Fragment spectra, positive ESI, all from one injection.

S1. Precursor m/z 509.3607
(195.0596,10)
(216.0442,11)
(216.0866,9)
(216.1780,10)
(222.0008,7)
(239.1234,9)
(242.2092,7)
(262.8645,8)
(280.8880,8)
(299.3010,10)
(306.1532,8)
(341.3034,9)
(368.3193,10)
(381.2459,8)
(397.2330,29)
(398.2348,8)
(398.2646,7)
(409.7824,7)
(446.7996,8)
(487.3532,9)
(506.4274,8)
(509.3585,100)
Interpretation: Ion formula probably C31H50NaO4+. This ion alone may not settle the call. tR 599 s.

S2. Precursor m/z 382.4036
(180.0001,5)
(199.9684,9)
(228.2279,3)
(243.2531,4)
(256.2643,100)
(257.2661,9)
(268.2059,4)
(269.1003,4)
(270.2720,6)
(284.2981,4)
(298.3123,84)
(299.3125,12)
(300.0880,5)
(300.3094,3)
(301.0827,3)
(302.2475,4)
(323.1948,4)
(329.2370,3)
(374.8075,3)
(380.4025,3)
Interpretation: Ion formula probably C25H52NO+. This scan alone may not settle the call. tR 601 s.
Fragment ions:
256.2643 = C16H34NO+
Structure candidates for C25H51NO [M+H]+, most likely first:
amylamine-C20:0, CCCCCCCCCCCCCCCCCCCC(=O)NCCCCC, p=0.12
N-tridecyldodecanamide, CCCCCCCCCCCCCNC(=O)CCCCCCCCCCC, p=0.03
not listed, p=0.85

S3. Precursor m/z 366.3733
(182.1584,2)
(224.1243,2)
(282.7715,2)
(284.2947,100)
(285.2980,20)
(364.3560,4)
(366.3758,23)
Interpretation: [M+H]+ of C24H47NO; a weak lead is N-cyclohexyloctadecanamide, CCCCCCCCCCCCCCCCCC(=O)NC1CCCCC1 or something close to it. tR 600 s.
Fragment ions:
366.3758 = precursor
284.2947 = C18H38NO+
Structure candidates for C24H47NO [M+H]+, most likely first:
N-cyclohexyloctadecanamide, CCCCCCCCCCCCCCCCCC(=O)NC1CCCCC1, p=0.65
not listed, p=0.35

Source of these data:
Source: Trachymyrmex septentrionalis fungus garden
Instrument: maXis
Material: fungus garden
Method: C18 reversed phase, ESI, maXis Q-TOF
Extract: dichloromethane/methanol
Title: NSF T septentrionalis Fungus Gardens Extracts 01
